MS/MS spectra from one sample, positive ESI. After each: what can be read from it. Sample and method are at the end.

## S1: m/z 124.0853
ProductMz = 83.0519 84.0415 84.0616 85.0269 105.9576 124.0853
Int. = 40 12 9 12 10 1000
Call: Ion formula probably C4H11N3Na+. This scan alone may not settle the call. Observed at 14.1 min.

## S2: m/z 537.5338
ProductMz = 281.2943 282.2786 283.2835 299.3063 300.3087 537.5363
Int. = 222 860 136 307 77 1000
assignment = [C18H37N2+] [C18H36NO+] - [C18H39N2O+] - [C34H69N2O2+ precursor]
Call: Tentatively N-[2-(hexadecanoylamino)ethyl]hexadecanamide, CCCCCCCCCCCCCCCC(=O)NCCNC(=O)CCCCCCCCCCCCCCC or a related isomer (C34H68N2O2, [M+H]+). Likely class: Fatty Acyls. Observed at 14.2 min.
Ranked candidates for C34H68N2O2 [M+H]+: N-[2-(hexadecanoylamino)ethyl]hexadecanamide, CCCCCCCCCCCCCCCC(=O)NCCNC(=O)CCCCCCCCCCCCCCC, p=0.68; other, p=0.32

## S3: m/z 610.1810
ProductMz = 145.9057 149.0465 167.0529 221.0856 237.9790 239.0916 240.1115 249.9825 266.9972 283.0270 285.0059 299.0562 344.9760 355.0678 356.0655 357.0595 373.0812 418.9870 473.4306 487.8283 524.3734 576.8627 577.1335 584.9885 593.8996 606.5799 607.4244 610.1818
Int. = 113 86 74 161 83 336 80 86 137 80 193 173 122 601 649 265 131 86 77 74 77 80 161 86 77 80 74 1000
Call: Reads as siloxane background ion. This scan alone may not settle the call. Observed at 14.4 min.

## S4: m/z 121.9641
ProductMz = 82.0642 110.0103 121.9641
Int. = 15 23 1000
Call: Reads as inorganic or metal-containing ion. This scan alone may not settle the call. Observed at 14.4 min.

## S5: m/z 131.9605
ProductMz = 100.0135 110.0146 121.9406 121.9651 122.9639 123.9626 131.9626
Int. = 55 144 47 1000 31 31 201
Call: Reads as inorganic or metal-containing ion. Observed at 14.4 min.

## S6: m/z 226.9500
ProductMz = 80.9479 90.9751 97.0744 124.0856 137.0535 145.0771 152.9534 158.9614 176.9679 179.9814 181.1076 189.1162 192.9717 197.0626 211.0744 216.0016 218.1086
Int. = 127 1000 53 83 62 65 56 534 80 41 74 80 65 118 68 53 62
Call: Reads as inorganic or metal-containing ion. Observed at 14.5 min.

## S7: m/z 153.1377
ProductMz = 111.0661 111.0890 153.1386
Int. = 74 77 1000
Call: The ion is C9H17N2+. This scan alone may not settle the call. Observed at 14.5 min.

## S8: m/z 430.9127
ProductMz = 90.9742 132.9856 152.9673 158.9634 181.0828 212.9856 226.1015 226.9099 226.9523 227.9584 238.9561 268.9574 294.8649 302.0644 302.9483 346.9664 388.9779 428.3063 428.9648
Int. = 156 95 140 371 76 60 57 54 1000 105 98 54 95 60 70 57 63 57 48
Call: Reads as inorganic or metal-containing ion. Observed at 14.6 min.

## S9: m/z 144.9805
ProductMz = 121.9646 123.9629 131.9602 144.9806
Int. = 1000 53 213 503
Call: Reads as inorganic or metal-containing ion. Observed at 14.6 min.

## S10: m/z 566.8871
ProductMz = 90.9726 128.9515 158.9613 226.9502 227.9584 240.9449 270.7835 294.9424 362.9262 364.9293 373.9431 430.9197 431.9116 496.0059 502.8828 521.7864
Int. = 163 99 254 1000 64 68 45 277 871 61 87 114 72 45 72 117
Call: Reads as inorganic or metal-containing ion. Observed at 14.6 min.

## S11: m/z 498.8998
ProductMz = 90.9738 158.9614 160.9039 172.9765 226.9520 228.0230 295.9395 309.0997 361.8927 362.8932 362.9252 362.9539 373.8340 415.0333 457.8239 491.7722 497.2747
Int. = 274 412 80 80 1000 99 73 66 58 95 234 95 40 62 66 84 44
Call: Reads as inorganic or metal-containing ion. Observed at 14.6 min.

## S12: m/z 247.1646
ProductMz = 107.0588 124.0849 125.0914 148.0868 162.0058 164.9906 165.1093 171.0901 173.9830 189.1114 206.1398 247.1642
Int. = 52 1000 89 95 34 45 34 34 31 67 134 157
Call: The ion is C12H19N6+. This scan alone may not settle the call. Some main peaks are unassigned, so the spectrum may be mixed. Observed at 14.6 min.

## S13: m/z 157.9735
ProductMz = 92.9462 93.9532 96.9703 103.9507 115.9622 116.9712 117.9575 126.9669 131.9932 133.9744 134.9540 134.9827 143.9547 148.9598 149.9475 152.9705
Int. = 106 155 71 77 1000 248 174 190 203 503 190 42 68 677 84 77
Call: Reads as inorganic or metal-containing ion. Observed at 14.7 min.

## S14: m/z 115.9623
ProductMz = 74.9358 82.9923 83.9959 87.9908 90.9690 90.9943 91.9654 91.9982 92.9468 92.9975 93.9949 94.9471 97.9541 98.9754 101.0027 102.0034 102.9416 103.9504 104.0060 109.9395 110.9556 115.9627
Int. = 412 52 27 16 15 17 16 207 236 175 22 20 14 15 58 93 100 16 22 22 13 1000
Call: Reads as inorganic or metal-containing ion. This scan alone may not settle the call. Observed at 14.7 min.

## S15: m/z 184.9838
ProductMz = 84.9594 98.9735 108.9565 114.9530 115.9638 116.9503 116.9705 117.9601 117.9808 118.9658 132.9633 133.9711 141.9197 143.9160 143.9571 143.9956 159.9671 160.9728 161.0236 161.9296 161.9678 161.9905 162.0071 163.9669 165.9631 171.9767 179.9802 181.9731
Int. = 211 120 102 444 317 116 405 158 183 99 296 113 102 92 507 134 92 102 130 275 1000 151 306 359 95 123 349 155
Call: Reads as inorganic or metal-containing ion. Observed at 14.7 min.

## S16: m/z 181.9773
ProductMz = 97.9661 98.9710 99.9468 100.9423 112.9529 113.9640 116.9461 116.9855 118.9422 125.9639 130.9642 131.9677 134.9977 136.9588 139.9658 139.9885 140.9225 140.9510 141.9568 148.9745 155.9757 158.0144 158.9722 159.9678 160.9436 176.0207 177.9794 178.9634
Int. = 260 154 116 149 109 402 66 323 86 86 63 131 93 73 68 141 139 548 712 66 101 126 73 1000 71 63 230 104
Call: Reads as inorganic or metal-containing ion. This scan alone may not settle the call. Observed at 14.7 min.

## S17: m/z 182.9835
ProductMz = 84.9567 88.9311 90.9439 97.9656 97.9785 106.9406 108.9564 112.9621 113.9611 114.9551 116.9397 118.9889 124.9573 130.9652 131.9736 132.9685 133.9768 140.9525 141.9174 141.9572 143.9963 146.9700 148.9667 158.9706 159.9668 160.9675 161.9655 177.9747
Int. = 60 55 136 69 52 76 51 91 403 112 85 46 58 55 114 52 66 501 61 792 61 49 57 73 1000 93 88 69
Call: Reads as inorganic or metal-containing ion. This scan alone may not settle the call. Observed at 14.7 min.

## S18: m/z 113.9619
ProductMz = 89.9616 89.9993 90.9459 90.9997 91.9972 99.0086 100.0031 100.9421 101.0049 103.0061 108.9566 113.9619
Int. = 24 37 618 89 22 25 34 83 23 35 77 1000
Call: Reads as inorganic or metal-containing ion. This scan alone may not settle the call. Observed at 14.7 min.

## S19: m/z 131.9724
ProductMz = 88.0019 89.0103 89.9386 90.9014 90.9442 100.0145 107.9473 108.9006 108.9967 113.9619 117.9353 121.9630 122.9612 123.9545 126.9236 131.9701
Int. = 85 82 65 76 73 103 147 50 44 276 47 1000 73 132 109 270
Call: Reads as inorganic or metal-containing ion. Observed at 14.7 min.

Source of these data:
Organism or sample type: Citrus sinensis
Mass spectrometer: maXis 4G
Study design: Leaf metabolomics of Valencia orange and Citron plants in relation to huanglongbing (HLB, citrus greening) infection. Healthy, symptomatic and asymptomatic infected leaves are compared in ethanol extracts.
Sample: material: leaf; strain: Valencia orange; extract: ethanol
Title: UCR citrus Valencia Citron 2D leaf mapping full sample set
